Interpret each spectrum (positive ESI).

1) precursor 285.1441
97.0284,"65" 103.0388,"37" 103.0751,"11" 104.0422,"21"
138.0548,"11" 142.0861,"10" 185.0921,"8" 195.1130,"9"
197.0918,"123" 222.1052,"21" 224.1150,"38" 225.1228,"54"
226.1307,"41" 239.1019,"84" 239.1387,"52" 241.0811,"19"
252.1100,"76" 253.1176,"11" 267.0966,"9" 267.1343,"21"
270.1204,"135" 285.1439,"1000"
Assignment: Likely Palythene, CC=CNC1=C(OC)C(=NCC(=O)O)CC(O)(CO)C1 (C13H20N2O5, [M+H]+). Class: Carboxylic acids and derivatives. tR 55 s.
Peak assignments: 97.0284 C5H5O2+; 103.0388 C4H7O3+; 103.0751 C5H11O2+; 138.0548 C7H8NO2+; 142.0861 C7H12NO2+; 185.0921 C8H13N2O3+; 195.1130 C10H15N2O2+; 197.0918 C9H13N2O3+; 224.1150 C11H16N2O3+•; 225.1228 C11H17N2O3+ (piece *N=C1CC(O)(CO)CC(NC=CC)=C1OC); 226.1307 C11H18N2O3+•; 239.1019 C11H15N2O4+; 239.1387 C12H19N2O3+; 241.0811 C10H13N2O5+; 252.1100 C12H16N2O4+•; 253.1176 C12H17N2O4+; 267.1343 C13H19N2O4+; 270.1204 C12H18N2O5+•; 285.1439 precursor
Candidates for C13H20N2O5 [M+H]+, with the chance of each: Palythene, CC=CNC1=C(OC)C(=NCC(=O)O)CC(O)(CO)C1 (0.73); none of these (0.27)

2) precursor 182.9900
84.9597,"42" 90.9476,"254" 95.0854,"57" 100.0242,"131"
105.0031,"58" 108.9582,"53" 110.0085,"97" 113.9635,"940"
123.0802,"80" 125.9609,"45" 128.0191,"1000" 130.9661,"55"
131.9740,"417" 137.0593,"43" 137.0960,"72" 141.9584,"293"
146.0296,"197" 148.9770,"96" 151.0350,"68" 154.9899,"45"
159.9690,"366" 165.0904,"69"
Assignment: Reads as inorganic or metal-containing ion. A better scan would help confirm this. tR 48 s.

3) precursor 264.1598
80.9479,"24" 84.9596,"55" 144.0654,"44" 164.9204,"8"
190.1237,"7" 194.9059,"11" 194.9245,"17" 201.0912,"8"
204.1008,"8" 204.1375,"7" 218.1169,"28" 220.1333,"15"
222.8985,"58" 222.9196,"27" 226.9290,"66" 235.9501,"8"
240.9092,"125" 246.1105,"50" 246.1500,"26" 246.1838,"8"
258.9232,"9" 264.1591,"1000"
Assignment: Ion formula probably C15H22NO3+. A better scan would help confirm this. tR 47 s.

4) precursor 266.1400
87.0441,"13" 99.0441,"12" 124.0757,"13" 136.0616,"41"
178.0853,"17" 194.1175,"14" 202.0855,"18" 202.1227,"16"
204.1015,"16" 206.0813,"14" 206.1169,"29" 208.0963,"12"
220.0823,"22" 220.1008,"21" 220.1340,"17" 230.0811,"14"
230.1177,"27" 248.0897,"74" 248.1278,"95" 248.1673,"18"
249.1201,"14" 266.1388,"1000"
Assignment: Precursor loses 2 H2O to 230.1177, CH2O2 to 220.1340, CH2O2 + H2O to 202.1227. Low-mass fragments fit 136.0616 C5H6N5+, 124.0757 C7H10NO+, 99.0441 C5H7O2+, 87.0441 C4H7O2+. tR 59 s.

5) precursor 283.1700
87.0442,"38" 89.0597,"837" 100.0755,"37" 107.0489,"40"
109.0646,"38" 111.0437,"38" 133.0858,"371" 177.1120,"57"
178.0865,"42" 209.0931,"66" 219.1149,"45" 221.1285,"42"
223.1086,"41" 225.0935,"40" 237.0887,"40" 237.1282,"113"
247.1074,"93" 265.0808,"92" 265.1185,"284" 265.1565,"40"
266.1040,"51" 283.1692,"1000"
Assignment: Precursor loses C2H6O to 237.1282. Low-mass fragments fit 89.0597 C4H9O2+. tR 58 s.

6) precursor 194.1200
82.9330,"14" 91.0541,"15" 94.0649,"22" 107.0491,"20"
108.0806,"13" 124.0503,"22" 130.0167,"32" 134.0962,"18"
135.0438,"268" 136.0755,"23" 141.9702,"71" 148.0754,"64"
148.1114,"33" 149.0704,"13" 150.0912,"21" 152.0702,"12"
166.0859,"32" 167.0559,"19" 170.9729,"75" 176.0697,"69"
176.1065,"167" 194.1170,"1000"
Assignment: Ion C11H16NO2+, likely [M+H]+ of C11H15NO2; structure open. tR 61 s.
Peak assignments: 91.0541 C7H7+; 94.0649 C6H8N+; 107.0491 C7H7O+; 108.0806 C7H10N+; 134.0962 C9H12N+; 135.0438 C8H7O2+; 136.0755 C8H10NO+; 148.0754 C9H10NO+; 148.1114 C10H14N+; 150.0912 C9H12NO+; 152.0702 C8H10NO2+; 166.0859 C9H12NO2+; 176.1065 C11H14NO+; 194.1170 precursor

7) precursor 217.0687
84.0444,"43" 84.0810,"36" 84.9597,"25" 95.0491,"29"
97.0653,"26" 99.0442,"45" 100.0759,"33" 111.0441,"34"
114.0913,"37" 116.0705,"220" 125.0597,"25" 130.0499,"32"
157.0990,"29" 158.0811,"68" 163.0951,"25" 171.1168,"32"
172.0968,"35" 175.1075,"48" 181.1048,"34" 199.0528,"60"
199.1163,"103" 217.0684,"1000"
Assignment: Low-mass fragments fit 95.0491 C6H7O+, 84.0444 C4H6NO+. tR 51 s.

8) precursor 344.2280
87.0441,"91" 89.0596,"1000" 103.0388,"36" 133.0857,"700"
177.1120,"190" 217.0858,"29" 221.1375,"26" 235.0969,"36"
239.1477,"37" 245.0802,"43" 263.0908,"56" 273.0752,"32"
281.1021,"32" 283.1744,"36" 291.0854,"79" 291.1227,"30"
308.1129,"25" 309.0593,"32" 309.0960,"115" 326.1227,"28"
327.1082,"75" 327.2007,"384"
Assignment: [M+NH4]+ of C14H30O8; probably heptaethylene glycol, OCCOCCOCCOCCOCCOCCOCCO or a near isomer. tR 62 s.
Peak assignments: 87.0441 C4H7O2+; 89.0596 C4H9O2+; 177.1120 C8H17O4+; 327.2007 C14H31O8+
Candidates for C14H30O8 [M+NH4]+, with the chance of each: heptaethylene glycol, OCCOCCOCCOCCOCCOCCOCCO (0.14); none of these (0.86)

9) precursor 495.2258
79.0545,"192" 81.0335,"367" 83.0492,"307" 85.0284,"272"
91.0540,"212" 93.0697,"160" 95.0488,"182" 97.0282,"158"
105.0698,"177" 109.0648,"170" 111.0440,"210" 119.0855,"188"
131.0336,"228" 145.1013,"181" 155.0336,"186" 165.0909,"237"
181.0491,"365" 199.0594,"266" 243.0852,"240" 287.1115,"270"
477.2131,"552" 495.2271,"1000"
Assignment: Tentative formulas, best first: C22H39O10S+, score 0.61. Under C22H39O10S+: peaks explained: 477.2131 C22H37O9S+, 287.1115 C13H19O7+, 243.0852 C11H15O6+, 199.0594 C9H11O5+, 181.0491 C9H9O4+, 165.0909 C10H13O2+, 155.0336 C7H7O4+, 131.0336 C5H7O4+, 119.0855 C9H11+, 111.0440 C6H7O2+, 109.0648 C7H9O+, 105.0698 C8H9+, 97.0282 C5H5O2+, 95.0488 C6H7O+, 93.0697 C7H9+, 91.0540 C7H7+, 85.0284 C4H5O2+, 83.0492 C5H7O+, 81.0335 C5H5O+, 79.0545 C6H7+. tR 54 s.

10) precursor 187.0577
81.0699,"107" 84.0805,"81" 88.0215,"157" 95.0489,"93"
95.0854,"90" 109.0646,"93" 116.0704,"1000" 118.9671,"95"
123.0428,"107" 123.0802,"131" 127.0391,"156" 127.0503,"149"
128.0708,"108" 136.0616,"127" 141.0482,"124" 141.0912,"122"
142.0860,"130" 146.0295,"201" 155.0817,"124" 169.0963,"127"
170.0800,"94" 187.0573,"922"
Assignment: Ion formula probably C6H12NaO5+. A better scan would help confirm this. tR 51 s.

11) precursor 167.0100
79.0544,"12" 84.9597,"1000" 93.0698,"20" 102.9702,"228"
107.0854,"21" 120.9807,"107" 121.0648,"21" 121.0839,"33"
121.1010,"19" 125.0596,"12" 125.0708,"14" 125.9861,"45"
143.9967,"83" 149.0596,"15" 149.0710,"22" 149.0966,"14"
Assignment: Likely calcium adduct ion: CaC3H8N2O2Na+. tR 66 s.

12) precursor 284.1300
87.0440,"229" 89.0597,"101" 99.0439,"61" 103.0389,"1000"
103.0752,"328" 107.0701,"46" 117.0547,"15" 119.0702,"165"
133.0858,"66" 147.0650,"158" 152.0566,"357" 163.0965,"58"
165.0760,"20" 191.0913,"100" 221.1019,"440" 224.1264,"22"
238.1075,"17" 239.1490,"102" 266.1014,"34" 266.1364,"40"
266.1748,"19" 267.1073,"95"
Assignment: Low-mass fragments fit 119.0702 C5H11O3+, 103.0752 C5H11O2+, 103.0389 C4H7O3+, 99.0439 C5H7O2+, 89.0597 C4H9O2+, 87.0440 C4H7O2+. tR 56 s.

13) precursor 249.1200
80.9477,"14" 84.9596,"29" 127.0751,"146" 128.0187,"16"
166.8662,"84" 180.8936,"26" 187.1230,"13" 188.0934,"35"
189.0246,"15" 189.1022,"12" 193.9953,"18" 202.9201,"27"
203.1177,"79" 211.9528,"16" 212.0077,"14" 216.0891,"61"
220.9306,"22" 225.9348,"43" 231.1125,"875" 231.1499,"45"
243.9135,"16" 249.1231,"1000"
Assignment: Ion C13H17N2O3+, likely [M+H]+ of C13H16N2O3; structure open. tR 41 s.
Peak assignments: 127.0751 C7H11O2+; 203.1177 C12H15N2O+; 231.1125 C13H15N2O2+; 249.1231 precursor

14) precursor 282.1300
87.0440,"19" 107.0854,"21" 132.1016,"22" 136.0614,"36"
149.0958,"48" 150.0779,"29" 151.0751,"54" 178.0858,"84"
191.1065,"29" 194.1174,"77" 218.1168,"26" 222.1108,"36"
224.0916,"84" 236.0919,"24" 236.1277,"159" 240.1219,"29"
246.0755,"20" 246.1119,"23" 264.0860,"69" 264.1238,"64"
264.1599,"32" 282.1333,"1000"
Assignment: Low-mass fragments fit 136.0614 C5H6N5+, 132.1016 C6H14NO2+, 107.0854 C8H11+, 87.0440 C4H7O2+. tR 57 s.

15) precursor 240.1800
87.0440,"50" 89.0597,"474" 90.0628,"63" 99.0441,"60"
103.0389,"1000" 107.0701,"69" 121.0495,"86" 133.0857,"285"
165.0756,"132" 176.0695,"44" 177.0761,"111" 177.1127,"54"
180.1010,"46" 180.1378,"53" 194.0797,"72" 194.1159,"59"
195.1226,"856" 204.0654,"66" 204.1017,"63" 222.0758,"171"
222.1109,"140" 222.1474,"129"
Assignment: Ion C10H26NO5+, likely [M+NH4]+ of C10H22O5; structure open. tR 68 s.
Peak assignments: 87.0440 C4H7O2+; 89.0597 C4H9O2+; 99.0441 C5H7O2+; 103.0389 C4H7O3+; 107.0701 C4H11O3+; 121.0495 C4H9O4+; 177.1127 C8H17O4+; 195.1226 C8H19O5+

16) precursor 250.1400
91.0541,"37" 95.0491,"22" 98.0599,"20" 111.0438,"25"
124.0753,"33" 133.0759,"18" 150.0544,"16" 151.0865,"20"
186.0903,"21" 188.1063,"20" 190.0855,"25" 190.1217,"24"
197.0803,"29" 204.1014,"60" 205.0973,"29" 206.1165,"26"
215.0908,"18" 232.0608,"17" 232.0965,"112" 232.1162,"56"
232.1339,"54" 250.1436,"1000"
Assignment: Low-mass fragments fit 124.0753 C7H10NO+, 111.0438 C6H7O2+, 98.0599 C5H8NO+, 95.0491 C6H7O+. tR 67 s.

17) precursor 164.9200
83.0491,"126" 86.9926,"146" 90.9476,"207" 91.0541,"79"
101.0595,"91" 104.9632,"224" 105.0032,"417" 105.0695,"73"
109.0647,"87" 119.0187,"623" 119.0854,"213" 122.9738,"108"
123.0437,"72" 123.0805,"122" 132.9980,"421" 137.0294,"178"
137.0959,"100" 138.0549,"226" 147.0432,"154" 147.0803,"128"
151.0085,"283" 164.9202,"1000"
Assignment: No annotation. tR 49 s.

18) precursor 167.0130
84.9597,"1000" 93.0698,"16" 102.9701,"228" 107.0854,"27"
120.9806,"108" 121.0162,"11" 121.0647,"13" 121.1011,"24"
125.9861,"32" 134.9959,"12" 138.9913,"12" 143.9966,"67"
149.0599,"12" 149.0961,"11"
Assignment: Reads as inorganic or metal-containing ion. tR 48 s.

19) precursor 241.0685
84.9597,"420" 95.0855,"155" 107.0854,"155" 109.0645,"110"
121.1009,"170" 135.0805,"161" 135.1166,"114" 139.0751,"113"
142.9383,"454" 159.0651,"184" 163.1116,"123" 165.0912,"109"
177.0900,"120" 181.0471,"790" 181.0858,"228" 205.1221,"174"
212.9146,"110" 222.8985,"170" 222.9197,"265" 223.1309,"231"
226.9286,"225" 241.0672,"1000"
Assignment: [M+Na]+ of C9H14O6; probably triacetin, CC(=O)OCC(COC(C)=O)OC(C)=O or a near isomer. tR 49 s.

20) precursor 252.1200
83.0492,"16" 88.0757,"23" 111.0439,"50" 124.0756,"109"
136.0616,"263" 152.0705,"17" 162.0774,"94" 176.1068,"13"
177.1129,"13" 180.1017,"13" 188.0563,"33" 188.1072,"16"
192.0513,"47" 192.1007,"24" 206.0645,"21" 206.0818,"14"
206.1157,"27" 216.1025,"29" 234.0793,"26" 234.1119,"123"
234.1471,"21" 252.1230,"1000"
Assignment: Low-mass fragments fit 162.0774 C7H8N5+, 136.0616 C5H6N5+, 124.0756 C7H10NO+, 111.0439 C6H7O2+, 88.0757 C4H10NO+, 83.0492 C5H7O+. tR 54 s.

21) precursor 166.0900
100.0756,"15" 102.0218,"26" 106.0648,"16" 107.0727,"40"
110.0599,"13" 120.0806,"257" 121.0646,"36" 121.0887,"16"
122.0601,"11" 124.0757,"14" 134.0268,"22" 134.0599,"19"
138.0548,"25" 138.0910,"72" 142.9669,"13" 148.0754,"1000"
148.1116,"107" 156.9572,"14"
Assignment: No confident match or formula. tR 56 s.

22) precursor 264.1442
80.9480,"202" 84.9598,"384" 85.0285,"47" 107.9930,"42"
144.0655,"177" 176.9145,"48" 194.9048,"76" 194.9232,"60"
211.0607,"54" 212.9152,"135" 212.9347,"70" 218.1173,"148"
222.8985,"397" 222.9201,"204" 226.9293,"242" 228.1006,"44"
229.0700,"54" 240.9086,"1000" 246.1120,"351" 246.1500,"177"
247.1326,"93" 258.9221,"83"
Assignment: Reads as inorganic or metal-containing ion. A better scan would help confirm this. tR 49 s.
